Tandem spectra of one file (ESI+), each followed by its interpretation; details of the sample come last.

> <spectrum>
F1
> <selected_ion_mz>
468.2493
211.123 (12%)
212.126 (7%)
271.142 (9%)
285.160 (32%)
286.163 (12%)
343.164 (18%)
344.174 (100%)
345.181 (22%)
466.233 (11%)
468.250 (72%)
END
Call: Candidate ion formulas, none certain: C26H34N3O5+, score 0.28. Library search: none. Eluted at 3.3 min.

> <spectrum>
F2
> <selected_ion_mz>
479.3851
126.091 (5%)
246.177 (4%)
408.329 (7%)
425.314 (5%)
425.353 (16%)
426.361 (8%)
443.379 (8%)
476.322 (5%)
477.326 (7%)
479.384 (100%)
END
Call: [M+H]+ of C28H50N2O4; a weak lead is Putrescine-CA, CC(CCC(=O)NCCCCN)C1CCC2C3C(O)CC4CC(O)CCC4(C)C3CC(O)C12C or something close to it. Eluted at 3.7 min.

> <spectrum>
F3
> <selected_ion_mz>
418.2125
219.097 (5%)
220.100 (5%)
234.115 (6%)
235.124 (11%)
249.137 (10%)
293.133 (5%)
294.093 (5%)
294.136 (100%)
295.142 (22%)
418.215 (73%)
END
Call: Ion formula probably C25H28N3O3+. This scan alone may not settle the call. Eluted at 3.4 min.
Annotated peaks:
  418.215 C25H28N3O3+ precursor
  293.133 C23H17+ (C2H11N3O3 lost)
  249.137 C17H17N2+ (C8H11NO3 lost)
  235.124 C16H15N2+ (C9H13NO3 lost)

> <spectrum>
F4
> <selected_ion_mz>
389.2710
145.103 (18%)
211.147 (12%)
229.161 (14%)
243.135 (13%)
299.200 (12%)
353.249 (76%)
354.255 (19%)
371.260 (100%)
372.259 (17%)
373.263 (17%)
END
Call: Likely formula C24H36O4 ([M+H]+, ion C24H37O4+). Class: Steroids and steroid derivatives. Eluted at 3.6 min.
Annotated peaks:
  371.260 C24H35O3+ (H2O lost)
  353.249 C24H33O2+ (2 H2O lost)
  299.200 C20H27O2+ (C4H10O2 lost)
  211.147 C16H19+ (C8H18O4 lost)

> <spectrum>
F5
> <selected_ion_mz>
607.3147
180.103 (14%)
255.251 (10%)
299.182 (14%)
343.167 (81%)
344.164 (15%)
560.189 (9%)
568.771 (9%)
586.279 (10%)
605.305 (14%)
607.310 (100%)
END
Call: Ion formula probably C33H43N4O7+. This scan alone may not settle the call. Eluted at 3.2 min.
Annotated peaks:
  344.164 C23H22NO2+
  180.103 C10H14NO2+

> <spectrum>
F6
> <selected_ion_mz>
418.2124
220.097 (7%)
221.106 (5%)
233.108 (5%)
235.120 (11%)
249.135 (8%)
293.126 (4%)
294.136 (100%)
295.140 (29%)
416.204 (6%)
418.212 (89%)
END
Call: Ion formula probably C25H28N3O3+. This scan alone may not settle the call. Eluted at 3.4 min.
Annotated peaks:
  418.212 C25H28N3O3+ precursor
  233.108 C16H13N2+ (C9H15NO3 lost)
  221.106 C15H13N2+ (C10H15NO3 lost)
  220.097 C12H14NO3+ (C13H14N2 lost)

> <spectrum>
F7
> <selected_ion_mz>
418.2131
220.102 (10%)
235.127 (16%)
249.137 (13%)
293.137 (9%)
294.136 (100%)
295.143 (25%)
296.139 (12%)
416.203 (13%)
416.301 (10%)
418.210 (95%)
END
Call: Ion formula probably C25H28N3O3+. Eluted at 3.3 min.
Annotated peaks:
  418.210 C25H28N3O3+ precursor
  295.143 C18H19N2O2+ (C7H9NO lost)

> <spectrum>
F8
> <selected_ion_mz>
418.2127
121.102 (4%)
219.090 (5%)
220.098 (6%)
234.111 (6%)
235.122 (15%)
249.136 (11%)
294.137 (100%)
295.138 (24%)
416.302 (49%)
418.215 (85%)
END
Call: Likely formula C25H27N3O3 ([M+H]+, ion C25H28N3O3+). This scan alone may not settle the call. Eluted at 3.4 min.
Possible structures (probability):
  Milveterol, O=CNc1cc(C(O)CNCCc2ccc(NCC(O)c3ccccc3)cc2)ccc1O as [M+H-H2O]+ 7%
  CCc1cc(C(=O)OOCc2ccccc2)c(C)nc1-c1ccc2c(ccn2C)c1 as [M+NH4]+ 5%
  something else 88%
Annotated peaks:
  418.215 C25H28N3O3+ precursor
  235.122 C16H15N2+ (C9H13NO3 lost)
  234.111 C13H16NO3+ (C12H12N2 lost)
  220.098 C12H14NO3+ (C13H14N2 lost)
  219.090 C15H11N2+ (C10H17NO3 lost)
  121.102 C9H13+

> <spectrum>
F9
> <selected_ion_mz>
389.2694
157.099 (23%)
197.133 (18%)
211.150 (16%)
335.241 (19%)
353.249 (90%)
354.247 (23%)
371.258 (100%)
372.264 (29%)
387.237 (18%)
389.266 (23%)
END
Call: Composition C24H37O4+; not identified further. This scan alone may not settle the call. Eluted at 3.6 min.
Possible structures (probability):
  3,12-Diketocholanic acid, CC(CCC(=O)O)C1CCC2C3CCC4CC(=O)CCC4(C)C3CC(=O)C12C as [M+H]+ 24%
  7alpha-hydroxy-3-oxochol-4-en-24-oate, CC(CCC(=O)O)C1CCC2C3C(O)CC4=CC(=O)CCC4(C)C3CCC12C as [M+H]+ 3%
  3beta,7alpha,12alpha-Trihydroxychol-5-en-24-oic Acid, CC(CCC(=O)O)C1CCC2C3C(O)C=C4CC(O)CCC4(C)C3CC(O)C12C as [M+H-H2O]+ 3%
  something else 70%
Annotated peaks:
  389.266 C24H37O4+ precursor
  371.258 C24H35O3+ (H2O lost)
  353.249 C24H33O2+ (2 H2O lost)
  197.133 C15H17+ (C9H20O4 lost)

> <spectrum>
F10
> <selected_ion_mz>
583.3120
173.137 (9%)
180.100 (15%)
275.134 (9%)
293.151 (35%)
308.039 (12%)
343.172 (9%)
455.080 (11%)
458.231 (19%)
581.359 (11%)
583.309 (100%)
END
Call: Formula: undetermined. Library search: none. Eluted at 3.5 min.

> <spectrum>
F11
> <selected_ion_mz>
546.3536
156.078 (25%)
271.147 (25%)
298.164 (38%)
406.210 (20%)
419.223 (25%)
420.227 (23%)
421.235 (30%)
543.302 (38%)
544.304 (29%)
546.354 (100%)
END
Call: [M+H]+ of C30H47N3O6; a weak lead is His-CA, CC(CCC(=O)NC(Cc1cnc[nH]1)C(=O)O)C1CCC2C3C(O)CC4CC(O)CCC4(C)C3CC(O)C12C or something close to it. This scan alone may not settle the call. Eluted at 3.7 min.
Possible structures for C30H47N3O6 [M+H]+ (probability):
  His-CA, CC(CCC(=O)NC(Cc1cnc[nH]1)C(=O)O)C1CCC2C3C(O)CC4CC(O)CCC4(C)C3CC(O)C12C 13%
  CC(CCC(=O)c1ncc(CC(N)C(=O)O)[nH]1)C1CCC2C3C(O)CC4CC(O)CCC4(C)C3CC(O)C12C 4%
  something else 83%
Annotated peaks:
  546.354 C30H48N3O6+ precursor
  298.164 C15H24NO5+
  271.147 C21H19+
  156.078 C6H10N3O2+

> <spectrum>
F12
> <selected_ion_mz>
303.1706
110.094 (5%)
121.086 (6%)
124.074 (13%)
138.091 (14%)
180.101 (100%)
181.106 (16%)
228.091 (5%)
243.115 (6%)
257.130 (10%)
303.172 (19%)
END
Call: Likely formula C17H22N2O3 ([M+H]+, ion C17H23N2O3+). Eluted at 3.3 min.
Annotated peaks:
  303.172 C17H23N2O3+ precursor
  257.130 C15H17N2O2+ (C2H6O lost)
  180.101 C10H14NO2+ (C7H9NO lost)
  138.091 C8H12NO+ (C9H11NO2 lost)
  121.086 C5H13O3+ (C12H10N2 lost)

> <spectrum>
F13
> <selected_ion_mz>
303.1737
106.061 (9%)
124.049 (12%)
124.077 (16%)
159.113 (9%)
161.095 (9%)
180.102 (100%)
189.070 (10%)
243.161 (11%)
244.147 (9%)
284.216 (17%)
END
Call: By mass alone: 124.077 C7H10NO+. Candidate ion formulas, none certain: C14H27N2O3S+, score 0.09. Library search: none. Eluted at 3.5 min.

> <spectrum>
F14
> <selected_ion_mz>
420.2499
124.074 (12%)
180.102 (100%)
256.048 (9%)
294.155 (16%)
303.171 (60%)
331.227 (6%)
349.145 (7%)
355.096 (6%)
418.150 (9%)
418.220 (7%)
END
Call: Ion formula probably C22H34N3O5+. Eluted at 3.1 min.
Annotated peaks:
  331.227 C21H31O3+ (CH3N3O2 lost)
  303.171 C17H23N2O3+ (C5H11NO2 lost)
  180.102 C10H14NO2+

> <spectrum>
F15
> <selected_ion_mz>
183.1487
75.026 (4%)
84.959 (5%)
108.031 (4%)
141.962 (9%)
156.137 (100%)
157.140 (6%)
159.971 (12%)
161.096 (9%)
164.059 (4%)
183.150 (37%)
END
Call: Likely formula C10H18N2O ([M+H]+, ion C10H19N2O+). Eluted at 3.0 min.
Annotated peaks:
  183.150 C10H19N2O+ precursor
  156.137 C9H18NO+ (HCN lost)

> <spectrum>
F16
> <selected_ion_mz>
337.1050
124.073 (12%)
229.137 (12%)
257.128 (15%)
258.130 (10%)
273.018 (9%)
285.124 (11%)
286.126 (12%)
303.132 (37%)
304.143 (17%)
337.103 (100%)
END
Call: Ion formula probably C18H18NaO5+. Another ion of the same compound would help confirm this. Eluted at 3.3 min.

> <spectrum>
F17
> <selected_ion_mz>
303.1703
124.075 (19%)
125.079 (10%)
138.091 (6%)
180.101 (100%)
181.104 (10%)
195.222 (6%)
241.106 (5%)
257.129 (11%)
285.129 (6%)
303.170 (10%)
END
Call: Likely formula C17H22N2O3 ([M+H]+, ion C17H23N2O3+). Eluted at 3.3 min.
Annotated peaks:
  303.170 C17H23N2O3+ precursor
  257.129 C15H17N2O2+ (C2H6O lost)
  180.101 C10H14NO2+ (C7H9NO lost)
  138.091 C8H12NO+ (C9H11NO2 lost)
  124.075 C7H10NO+ (C10H13NO2 lost)

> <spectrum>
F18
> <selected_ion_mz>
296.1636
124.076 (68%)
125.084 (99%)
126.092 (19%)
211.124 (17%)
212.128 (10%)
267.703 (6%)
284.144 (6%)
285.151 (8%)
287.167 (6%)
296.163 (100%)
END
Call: Likely formula C19H21NO2 ([M+H]+, ion C19H22NO2+). This scan alone may not settle the call. Eluted at 3.6 min.
Annotated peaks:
  296.163 C19H22NO2+ precursor
  126.092 C7H12NO+ (C12H10O lost)
  124.076 C7H10NO+ (C12H12O lost)

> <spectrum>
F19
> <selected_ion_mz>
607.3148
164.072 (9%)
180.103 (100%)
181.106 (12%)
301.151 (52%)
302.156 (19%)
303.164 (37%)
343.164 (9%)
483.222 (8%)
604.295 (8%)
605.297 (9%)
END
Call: Ion formula probably C33H43N4O7+. Eluted at 3.8 min.
Possible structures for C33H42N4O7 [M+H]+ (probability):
  CCC1=C(C)C(Cc2[nH]c(CC34NC(C=C5NC(=O)C(C)C5CC)=C(C)C3(CCC(=O)O)O4)c(CCC(=O)O)c2C)=NC1=O 7%
  C=CC1=C(C)C(Cc2[nH]c(Cc3[nH]c(C=C4NC(=O)C(C)C4CC)c(C)c3CC(O)C(=O)O)c(CCC(=O)O)c2C)NC1=O 4%
  something else 89%
Annotated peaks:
  483.222 C25H31N4O6+ (C8H12O lost)
  301.151 C12H21N4O5+
  180.103 C10H14NO2+
  164.072 C9H10NO2+

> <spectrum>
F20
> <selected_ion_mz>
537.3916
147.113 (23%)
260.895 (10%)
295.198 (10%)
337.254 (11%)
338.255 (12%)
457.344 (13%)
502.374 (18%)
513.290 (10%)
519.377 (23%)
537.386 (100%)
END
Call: Ion formula probably C30H53N2O6+. Eluted at 3.7 min.

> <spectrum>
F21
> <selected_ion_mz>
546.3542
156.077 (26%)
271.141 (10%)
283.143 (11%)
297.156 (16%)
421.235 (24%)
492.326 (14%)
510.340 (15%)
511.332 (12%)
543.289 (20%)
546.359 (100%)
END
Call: Ion formula probably C30H48N3O6+. Eluted at 3.7 min.
Annotated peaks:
  546.359 C30H48N3O6+ precursor
  492.326 C30H42N3O3+ (3 H2O lost)
  283.143 C17H19N2O2+
  156.077 C6H10N3O2+

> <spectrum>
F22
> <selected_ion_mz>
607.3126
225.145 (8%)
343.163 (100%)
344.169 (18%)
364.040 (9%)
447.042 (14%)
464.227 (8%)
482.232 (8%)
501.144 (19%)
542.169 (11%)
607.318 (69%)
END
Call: Ion formula probably C33H43N4O7+. This scan alone may not settle the call. Eluted at 3.2 min.
Annotated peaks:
  607.318 C33H43N4O7+ precursor
  225.145 C8H21N2O5+

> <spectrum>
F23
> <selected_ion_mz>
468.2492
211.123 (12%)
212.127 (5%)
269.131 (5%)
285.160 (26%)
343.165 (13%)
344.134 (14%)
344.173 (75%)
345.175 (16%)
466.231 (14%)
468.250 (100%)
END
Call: Candidate ion formulas, none certain: C26H34N3O5+, score 0.26. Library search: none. Eluted at 3.3 min.

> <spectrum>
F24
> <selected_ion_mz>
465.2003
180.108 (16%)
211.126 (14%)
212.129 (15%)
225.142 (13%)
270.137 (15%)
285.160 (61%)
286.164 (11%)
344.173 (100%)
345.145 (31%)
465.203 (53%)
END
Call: Likely formula C24H30N2O6 ([M+Na]+, ion C24H30N2NaO6+). Another ion of the same compound would help confirm this. Eluted at 3.4 min.
Annotated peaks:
  465.203 C24H30N2NaO6+ precursor
  212.129 C11H18NO3+

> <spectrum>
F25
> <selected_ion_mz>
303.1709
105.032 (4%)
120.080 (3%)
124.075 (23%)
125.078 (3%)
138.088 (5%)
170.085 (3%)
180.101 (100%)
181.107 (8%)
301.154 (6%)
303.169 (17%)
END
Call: Ion formula probably C17H23N2O3+. Eluted at 3.2 min.
Annotated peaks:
  303.169 C17H23N2O3+ precursor
  180.101 C10H14NO2+ (C7H9NO lost)
  124.075 C7H10NO+ (C10H13NO2 lost)

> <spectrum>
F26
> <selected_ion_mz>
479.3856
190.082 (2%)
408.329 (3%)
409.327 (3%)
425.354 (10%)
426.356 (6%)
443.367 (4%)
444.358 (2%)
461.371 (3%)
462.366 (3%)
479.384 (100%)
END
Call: Likely formula C28H50N2O4 ([M+H]+, ion C28H51N2O4+). Eluted at 3.8 min.
Possible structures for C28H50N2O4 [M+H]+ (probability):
  CC(CCC(=O)NCCN(C)C)C1CCC2C3C(O)CC4CC(O)CCC4(C)C3CC(O)C12C 13%
  CC(CCC(=O)NCCCCN)C1CCC2C3C(O)C(O)C4CC(O)CCC4(C)C3CCC12C (in silico) 11%
  Putrescine-CA, CC(CCC(=O)NCCCCN)C1CCC2C3C(O)CC4CC(O)CCC4(C)C3CC(O)C12C 9%
  something else 67%
Annotated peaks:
  479.384 C28H51N2O4+ precursor
  461.371 C28H49N2O3+ (H2O lost)
  443.367 C28H47N2O2+ (2 H2O lost)
  426.356 C25H48NO4+ (C3H3N lost)
  425.354 C28H45N2O+ (3 H2O lost)
  408.329 C28H42NO+ (H9NO3 lost)

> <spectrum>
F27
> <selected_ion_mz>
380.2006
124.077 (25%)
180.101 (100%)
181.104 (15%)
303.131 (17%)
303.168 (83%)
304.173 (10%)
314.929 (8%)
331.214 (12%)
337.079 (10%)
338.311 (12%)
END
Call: By mass alone: 124.077 C7H10NO+. Formula: undetermined. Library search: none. Eluted at 3.0 min.

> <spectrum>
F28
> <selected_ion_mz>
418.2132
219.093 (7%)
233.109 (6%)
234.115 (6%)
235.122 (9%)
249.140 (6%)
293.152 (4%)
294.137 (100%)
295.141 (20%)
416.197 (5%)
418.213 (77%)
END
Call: Ion formula probably C25H28N3O3+. This scan alone may not settle the call. Eluted at 3.4 min.
Annotated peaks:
  418.213 C25H28N3O3+ precursor
  249.140 C17H17N2+ (C8H11NO3 lost)
  235.122 C16H15N2+ (C9H13NO3 lost)
  233.109 C16H13N2+ (C9H15NO3 lost)
  219.093 C15H11N2+ (C10H17NO3 lost)

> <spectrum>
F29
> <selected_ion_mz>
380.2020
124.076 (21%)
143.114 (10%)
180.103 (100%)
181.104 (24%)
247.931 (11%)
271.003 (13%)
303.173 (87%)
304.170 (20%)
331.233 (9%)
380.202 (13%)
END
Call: By mass alone: 124.076 C7H10NO+. Candidate ion formulas, none certain: C17H35NO4PS+, score 0.14. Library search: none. Eluted at 3.0 min.

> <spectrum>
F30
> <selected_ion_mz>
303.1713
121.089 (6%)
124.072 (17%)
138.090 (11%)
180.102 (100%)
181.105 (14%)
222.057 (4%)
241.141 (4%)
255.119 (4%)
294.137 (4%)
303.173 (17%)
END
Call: Likely formula C17H22N2O3 ([M+H]+, ion C17H23N2O3+). This scan alone may not settle the call. Eluted at 3.2 min.
Annotated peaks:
  303.173 C17H23N2O3+ precursor
  180.102 C10H14NO2+ (C7H9NO lost)
  138.090 C8H12NO+ (C9H11NO2 lost)

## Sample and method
Source: Homo sapiens
Acquired on: impact
Study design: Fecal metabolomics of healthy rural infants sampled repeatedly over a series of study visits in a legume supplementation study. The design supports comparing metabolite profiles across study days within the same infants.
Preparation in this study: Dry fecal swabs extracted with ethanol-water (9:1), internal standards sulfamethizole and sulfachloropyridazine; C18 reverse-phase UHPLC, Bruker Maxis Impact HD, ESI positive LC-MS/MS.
Time: day 12
Method: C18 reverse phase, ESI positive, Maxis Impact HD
Clinical group: healthy
Extract: ethanol-water (9:1)
Material: feces
Project: Malawi Legume Study
